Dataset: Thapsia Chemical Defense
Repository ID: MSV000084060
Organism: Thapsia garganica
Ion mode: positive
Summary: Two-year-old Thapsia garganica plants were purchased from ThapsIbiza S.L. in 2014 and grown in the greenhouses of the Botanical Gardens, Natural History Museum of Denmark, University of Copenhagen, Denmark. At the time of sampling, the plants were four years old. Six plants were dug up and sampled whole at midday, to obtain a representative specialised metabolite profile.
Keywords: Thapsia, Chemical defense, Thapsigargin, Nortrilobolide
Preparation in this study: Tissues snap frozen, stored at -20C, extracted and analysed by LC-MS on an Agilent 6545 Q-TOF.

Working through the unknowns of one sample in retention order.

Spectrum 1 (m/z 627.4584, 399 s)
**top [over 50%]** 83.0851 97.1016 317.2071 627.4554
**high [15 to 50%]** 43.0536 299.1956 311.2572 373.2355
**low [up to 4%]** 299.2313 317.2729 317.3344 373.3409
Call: Small ions: 97.1016 C7H13+, 83.0851 C6H11+, 43.0536 C3H7+. Ranked ion formulas (unconfirmed): C37H64NaO6+, score 0.14.

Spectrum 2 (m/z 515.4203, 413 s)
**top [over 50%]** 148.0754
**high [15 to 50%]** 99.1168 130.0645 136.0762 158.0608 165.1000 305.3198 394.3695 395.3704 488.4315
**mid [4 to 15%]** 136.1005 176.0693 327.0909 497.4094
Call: Precursor loses H2O to 497.4094. Peaks explained: 394.3695 C25H48NO2+, 305.3198 C22H41+, 148.0754 C9H10NO+, 136.0762 C8H10NO+. Tentative composition C32H55N2O3+. Confidence 0.88.

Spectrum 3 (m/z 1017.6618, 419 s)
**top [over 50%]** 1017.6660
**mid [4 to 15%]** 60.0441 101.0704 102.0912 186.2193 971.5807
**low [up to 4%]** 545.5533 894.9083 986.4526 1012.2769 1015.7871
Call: Small ions: 101.0704 C4H9N2O+, 60.0441 C2H6NO+.

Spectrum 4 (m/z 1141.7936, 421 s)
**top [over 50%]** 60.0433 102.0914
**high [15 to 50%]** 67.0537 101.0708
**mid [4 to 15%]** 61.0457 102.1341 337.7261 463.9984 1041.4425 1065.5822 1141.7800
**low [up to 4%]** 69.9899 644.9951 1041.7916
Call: Small ions: 101.0708 C4H9N2O+, 67.0537 C5H7+, 60.0433 C2H6NO+.

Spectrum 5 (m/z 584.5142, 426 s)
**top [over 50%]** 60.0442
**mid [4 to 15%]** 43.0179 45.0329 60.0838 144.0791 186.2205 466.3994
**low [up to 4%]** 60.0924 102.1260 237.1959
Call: Ranked ion formulas (unconfirmed): C37H66N3O2+, score 0.66. If right, neutral C37H65N3O2, [M+H]+. Assuming C37H66N3O2+: main product ions: 60.0442 C2H6NO+, 45.0329 C2H5O+.

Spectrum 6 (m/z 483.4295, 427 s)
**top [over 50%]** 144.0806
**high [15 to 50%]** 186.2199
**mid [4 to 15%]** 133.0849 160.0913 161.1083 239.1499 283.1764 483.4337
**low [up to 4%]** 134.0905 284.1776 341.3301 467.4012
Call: Tryptamide 482.4, CCCCCCCCCCCCCCCCCCCCCC(=O)NCCc1c[nH]c2ccccc12 or a close isomer (C32H54N2O, [M+H]+). This scan alone may not settle the call. Confidence 0.93.
Candidates for C32H54N2O [M+H]+, with the chance of each: Tryptamide 482.4, CCCCCCCCCCCCCCCCCCCCCC(=O)NCCc1c[nH]c2ccccc12: 0.93; something else: 0.07

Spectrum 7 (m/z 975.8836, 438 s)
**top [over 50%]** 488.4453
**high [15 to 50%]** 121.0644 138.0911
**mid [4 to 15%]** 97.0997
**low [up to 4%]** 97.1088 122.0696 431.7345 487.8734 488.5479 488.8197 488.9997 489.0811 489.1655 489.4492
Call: Peaks explained: 488.4453 C32H58NO2+, 138.0911 C8H12NO+. Tentative composition C64H115N2O4+. Confidence 0.84.

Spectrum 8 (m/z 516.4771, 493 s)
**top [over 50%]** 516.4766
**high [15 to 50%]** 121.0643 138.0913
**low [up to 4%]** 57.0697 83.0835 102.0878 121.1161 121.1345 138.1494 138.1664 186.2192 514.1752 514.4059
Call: Fragment formulas: 138.0913 C8H12NO+, 121.0643 C8H9O+. Tentatively N-[2-(4-hydroxyphenyl)ethyl]hexacosanamide, CCCCCCCCCCCCCCCCCCCCCCCCCC(=O)NCCc1ccc(O)cc1 or a related isomer (C34H61NO2, [M+H]+). Likely class: Phenols. Confidence 0.55.
Candidates for C34H61NO2 [M+H]+, with the chance of each: N-[2-(4-hydroxyphenyl)ethyl]hexacosanamide, CCCCCCCCCCCCCCCCCCCCCCCCCC(=O)NCCc1ccc(O)cc1: 0.55; something else: 0.45

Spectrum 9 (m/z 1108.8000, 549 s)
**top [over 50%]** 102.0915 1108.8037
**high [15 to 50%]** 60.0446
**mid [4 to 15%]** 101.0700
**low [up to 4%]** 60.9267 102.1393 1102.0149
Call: Small ions: 102.0915 C5H12NO+, 101.0700 C4H9N2O+, 60.0446 C2H6NO+.

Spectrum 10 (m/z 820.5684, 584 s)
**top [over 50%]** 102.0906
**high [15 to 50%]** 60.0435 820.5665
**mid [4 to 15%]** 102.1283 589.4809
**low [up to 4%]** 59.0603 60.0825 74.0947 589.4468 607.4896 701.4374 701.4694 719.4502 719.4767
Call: Small ions: 102.1283 C6H16N+, 60.0435 C2H6NO+.

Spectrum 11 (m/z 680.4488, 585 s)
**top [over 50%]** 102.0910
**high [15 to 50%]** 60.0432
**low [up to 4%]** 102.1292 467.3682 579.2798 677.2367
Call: Tentative composition C34H67NO10P+. This scan alone may not settle the call. Confidence 0.71.

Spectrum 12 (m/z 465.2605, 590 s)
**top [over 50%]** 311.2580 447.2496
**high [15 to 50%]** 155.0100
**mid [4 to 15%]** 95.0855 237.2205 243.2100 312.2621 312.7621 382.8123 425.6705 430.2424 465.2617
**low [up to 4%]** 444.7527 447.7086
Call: Precursor loses H2O to 447.2496. Small ions: 95.0855 C7H11+.
